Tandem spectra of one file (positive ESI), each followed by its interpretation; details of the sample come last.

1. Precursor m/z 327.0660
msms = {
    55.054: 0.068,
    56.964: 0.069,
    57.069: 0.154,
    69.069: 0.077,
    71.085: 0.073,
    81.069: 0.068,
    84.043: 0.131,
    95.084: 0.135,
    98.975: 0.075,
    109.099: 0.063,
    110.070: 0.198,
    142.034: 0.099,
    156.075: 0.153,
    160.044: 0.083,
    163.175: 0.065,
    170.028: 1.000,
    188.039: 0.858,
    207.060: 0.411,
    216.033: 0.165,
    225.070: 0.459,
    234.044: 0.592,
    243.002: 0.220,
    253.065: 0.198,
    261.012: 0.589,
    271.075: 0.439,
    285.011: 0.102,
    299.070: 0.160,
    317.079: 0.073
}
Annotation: Precursor loses CO to 299.070, C2H2O3 to 253.065. Low-mass fragments fit 95.084 C7H11+, 84.043 C4H6NO+, 57.069 C4H9+. Ranked ion formulas (unconfirmed): C9H15N2O11+ 0.13. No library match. RT 2.3 min.

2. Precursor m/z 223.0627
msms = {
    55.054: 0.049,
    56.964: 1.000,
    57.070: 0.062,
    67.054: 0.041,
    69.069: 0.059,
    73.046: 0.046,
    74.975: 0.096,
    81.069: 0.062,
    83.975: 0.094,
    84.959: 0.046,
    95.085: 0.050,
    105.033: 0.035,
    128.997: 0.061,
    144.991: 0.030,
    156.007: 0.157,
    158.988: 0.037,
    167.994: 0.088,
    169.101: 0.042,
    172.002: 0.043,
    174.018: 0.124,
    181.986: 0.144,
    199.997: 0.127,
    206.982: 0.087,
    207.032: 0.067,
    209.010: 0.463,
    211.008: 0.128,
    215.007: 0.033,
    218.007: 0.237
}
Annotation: Low-mass fragments fit 81.069 C6H9+, 69.069 C5H9+, 57.070 C4H9+. No confident formula. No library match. RT 2.3 min.

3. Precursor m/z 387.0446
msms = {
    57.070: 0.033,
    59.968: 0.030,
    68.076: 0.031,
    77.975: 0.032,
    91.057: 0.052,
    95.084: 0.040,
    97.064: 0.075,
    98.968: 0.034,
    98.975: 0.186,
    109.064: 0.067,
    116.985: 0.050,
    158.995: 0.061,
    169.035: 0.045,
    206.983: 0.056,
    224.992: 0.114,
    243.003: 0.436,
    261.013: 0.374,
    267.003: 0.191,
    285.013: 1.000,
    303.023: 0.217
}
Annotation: Precursor loses C6H10O5 to 224.992. Low-mass fragments fit 109.064 C7H9O+, 97.064 C6H9O+. Ranked ion formulas (unconfirmed): C12H16N2NaO9S+ 0.25. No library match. RT 2.3 min.

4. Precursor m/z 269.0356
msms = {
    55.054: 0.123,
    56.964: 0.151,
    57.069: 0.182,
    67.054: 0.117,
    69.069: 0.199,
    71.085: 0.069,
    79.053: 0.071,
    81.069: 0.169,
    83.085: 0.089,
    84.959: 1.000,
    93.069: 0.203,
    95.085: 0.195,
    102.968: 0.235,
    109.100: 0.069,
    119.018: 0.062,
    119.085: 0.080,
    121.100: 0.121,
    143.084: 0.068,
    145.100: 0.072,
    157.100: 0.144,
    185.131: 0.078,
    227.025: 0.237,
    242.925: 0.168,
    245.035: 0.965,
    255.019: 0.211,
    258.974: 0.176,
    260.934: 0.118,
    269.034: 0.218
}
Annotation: Likely calcium adduct ion: CaC7H17O6S+. Estimated probability 0.58. RT 2.3 min.

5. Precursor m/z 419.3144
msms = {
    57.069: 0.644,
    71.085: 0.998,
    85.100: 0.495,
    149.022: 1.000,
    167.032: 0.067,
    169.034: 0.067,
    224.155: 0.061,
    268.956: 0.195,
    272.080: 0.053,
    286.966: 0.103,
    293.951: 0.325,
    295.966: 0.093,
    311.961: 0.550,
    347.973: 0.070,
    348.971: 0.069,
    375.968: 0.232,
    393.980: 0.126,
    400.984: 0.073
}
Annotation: Tentative composition C26H43O4+. The call may need more than this one scan. Estimated probability 0.54. RT 2.3 min.

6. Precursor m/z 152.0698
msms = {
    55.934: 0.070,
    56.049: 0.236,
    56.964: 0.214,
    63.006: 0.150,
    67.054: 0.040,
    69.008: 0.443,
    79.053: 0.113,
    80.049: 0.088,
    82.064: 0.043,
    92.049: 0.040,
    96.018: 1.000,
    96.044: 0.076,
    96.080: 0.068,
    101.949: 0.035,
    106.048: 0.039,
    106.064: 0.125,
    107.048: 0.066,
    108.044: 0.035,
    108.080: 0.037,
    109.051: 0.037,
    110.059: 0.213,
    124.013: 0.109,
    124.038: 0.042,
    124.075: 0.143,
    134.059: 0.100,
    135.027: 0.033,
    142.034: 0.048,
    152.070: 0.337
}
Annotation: Precursor loses CO to 124.075, C2H2O to 110.059, CH2O2 to 106.064. Composition C8H10NO2+; not identified further. This scan alone may not settle the call. Much of the strong signal is not assigned to this ion. RT 2.3 min.

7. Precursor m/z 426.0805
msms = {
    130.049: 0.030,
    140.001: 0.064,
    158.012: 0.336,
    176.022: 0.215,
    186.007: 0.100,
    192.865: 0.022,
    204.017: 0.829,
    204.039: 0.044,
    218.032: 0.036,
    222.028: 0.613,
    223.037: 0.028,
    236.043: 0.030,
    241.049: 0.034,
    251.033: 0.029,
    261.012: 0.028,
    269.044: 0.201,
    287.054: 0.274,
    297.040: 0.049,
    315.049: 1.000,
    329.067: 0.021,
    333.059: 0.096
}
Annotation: Likely metal adduct ion. Estimated probability 0.50. RT 2.3 min.

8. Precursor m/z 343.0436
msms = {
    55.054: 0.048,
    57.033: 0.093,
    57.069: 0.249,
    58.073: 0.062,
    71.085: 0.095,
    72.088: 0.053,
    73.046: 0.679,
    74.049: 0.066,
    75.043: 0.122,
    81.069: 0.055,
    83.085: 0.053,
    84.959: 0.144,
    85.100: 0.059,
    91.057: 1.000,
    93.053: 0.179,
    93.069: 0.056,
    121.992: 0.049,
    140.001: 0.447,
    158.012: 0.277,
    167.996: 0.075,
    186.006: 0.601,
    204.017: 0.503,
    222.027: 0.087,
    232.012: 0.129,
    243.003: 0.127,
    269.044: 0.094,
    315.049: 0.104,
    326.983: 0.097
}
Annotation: Precursor loses CO to 315.049. Low-mass fragments fit 93.053 C3H9O3+, 75.043 C3H7O2+, 57.069 C4H9+. No confident formula. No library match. RT 2.3 min.

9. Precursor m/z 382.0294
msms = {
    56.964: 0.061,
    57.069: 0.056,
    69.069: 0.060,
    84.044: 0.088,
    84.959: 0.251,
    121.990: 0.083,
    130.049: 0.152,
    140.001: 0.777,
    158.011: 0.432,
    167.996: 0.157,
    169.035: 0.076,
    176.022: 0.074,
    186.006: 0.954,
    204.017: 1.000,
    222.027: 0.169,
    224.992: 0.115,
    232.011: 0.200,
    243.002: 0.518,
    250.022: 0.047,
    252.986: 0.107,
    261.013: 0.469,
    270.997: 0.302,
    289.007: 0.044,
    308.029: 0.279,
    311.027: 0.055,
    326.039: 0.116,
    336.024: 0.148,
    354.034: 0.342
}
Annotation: Precursor loses CO to 354.034, C2H2O3 to 308.029, C5H7NO3 to 252.986. Low-mass fragments fit 130.049 C5H8NO3+, 84.044 C4H6NO+, 69.069 C5H9+. No confident formula. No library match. RT 2.2 min.

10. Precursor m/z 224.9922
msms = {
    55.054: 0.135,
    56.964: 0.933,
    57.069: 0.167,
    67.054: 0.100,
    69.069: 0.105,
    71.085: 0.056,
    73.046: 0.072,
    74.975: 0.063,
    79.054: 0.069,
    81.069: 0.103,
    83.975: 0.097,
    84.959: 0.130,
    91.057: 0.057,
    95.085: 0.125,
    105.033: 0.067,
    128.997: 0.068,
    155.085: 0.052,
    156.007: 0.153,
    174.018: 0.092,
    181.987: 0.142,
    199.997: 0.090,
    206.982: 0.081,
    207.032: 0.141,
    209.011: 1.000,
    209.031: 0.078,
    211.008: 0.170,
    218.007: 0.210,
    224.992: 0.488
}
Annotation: Likely calcium adduct ion: CaC5H5N4O4+. Estimated probability 0.51. RT 2.3 min.

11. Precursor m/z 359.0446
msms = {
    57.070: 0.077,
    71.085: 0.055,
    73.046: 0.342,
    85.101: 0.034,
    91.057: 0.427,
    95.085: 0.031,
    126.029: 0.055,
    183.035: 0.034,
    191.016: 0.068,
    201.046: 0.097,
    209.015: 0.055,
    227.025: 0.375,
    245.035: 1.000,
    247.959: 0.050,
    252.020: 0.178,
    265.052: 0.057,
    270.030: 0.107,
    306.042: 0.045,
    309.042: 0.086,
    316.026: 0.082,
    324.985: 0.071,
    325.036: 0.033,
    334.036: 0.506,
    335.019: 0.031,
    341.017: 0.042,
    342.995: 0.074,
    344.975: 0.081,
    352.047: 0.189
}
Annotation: Tentatively Uric acid, O=c1[nH]c(=O)c2[nH]c(O)nc2[nH]1 (C5H4N4O3, [2M+Na]+). Another ion of the same compound would help confirm this. Estimated probability 0.51. RT 2.3 min.

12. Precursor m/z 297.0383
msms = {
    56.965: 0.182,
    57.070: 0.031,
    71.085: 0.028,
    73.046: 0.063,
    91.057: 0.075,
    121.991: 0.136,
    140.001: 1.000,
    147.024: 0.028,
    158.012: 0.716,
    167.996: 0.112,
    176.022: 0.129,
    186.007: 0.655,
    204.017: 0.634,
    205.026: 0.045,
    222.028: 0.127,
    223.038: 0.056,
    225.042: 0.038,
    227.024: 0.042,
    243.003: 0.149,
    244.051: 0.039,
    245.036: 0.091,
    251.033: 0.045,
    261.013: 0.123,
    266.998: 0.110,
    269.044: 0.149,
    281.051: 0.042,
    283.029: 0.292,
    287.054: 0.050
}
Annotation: Likely calcium adduct ion: CaC10H13N2O6+. Estimated probability 0.70. RT 2.3 min.

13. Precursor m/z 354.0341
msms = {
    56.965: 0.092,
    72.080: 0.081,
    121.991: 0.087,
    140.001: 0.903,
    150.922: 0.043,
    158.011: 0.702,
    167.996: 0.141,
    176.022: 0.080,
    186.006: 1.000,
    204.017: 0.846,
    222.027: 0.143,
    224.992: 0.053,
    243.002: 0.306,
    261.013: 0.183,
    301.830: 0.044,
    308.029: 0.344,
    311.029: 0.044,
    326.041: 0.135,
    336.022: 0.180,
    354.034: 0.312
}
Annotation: Precursor loses H2O to 336.022. Low-mass fragments fit 72.080 C4H10N+. No confident formula. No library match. RT 2.3 min.

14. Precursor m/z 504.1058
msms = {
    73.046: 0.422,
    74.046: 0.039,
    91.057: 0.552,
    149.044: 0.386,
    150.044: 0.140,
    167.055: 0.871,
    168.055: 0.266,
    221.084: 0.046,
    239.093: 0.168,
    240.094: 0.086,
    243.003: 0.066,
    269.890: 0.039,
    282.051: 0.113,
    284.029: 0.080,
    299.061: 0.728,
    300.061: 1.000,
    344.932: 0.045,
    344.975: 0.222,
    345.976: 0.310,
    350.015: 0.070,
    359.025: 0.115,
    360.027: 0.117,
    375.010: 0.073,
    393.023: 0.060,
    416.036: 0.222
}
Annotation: Likely siloxane background ion. Estimated probability 0.95. RT 2.3 min.

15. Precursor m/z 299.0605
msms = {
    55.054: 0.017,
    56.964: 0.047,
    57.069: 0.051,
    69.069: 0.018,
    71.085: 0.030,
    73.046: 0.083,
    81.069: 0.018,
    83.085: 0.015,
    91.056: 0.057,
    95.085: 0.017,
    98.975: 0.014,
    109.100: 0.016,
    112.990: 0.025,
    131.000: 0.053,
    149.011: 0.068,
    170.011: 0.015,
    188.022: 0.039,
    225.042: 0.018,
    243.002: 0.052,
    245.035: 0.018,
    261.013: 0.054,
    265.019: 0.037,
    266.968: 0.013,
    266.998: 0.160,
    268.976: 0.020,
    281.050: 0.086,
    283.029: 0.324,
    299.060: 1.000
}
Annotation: Precursor loses H2O to 281.050. Low-mass fragments fit 81.069 C6H9+, 71.085 C5H11+, 57.069 C4H9+. No confident formula. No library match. RT 2.3 min.

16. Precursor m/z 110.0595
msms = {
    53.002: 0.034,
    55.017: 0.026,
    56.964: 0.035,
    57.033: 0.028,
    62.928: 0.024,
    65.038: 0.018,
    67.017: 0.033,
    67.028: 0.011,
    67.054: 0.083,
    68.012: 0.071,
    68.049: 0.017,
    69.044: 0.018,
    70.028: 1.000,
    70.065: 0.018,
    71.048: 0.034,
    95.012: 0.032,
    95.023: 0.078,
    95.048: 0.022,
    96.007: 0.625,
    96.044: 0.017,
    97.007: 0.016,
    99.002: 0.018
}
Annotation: Fragment formulas: 70.028 C3H4NO+, 68.012 C3H2NO+, 67.054 C5H7+. Tentative composition C6H8NO+. Estimated probability 0.59. RT 2.3 min.

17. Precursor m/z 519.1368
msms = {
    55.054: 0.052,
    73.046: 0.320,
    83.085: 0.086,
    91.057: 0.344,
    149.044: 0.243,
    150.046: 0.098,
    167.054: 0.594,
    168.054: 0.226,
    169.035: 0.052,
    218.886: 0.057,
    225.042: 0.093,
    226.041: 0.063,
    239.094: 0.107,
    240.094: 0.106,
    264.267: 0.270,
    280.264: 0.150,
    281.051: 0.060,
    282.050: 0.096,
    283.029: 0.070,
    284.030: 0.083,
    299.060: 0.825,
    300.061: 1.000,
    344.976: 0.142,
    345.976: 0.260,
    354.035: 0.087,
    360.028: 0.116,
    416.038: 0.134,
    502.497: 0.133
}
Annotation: Likely siloxane background ion. This scan alone may not settle the call. Estimated probability 0.93. RT 2.3 min.

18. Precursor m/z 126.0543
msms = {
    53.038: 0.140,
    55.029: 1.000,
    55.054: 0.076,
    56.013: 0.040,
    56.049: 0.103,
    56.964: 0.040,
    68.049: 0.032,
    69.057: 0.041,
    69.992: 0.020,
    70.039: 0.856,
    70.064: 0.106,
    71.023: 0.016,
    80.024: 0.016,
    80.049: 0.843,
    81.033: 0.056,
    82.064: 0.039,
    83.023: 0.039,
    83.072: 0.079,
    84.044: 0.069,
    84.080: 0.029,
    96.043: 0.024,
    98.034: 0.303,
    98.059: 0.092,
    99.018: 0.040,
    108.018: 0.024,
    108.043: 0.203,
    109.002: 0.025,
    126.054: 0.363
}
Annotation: Precursor loses H2O to 108.043, CH2O2 to 80.049. Main product ions: 108.043 C6H6NO+, 80.049 C5H6N+, 53.038 C4H5+. Likely formula C6H7NO2 ([M+H]+, ion C6H8NO2+). RT 2.3 min.

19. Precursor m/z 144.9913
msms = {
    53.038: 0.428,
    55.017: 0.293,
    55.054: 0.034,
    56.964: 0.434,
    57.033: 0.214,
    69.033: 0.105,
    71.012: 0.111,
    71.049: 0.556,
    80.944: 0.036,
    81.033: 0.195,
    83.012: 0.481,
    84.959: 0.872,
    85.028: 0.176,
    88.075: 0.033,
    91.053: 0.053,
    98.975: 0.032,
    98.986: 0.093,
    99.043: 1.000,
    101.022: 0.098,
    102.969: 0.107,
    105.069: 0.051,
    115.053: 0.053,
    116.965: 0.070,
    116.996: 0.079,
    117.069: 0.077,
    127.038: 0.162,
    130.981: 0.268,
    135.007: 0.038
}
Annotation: Low-mass fragments fit 83.012 C4H3O2+, 71.012 C3H3O2+. No confident formula. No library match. RT 2.3 min.

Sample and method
Organism: Homo sapiens
Mass spectrometer: Orbitrap Fusion Lumos
Group: suite 1 material A
Method: C18 HSS T3, positive mode
Material: plasma (NIST RM 8231 suite)
Extract: cold ethanol protein precipitation
Project: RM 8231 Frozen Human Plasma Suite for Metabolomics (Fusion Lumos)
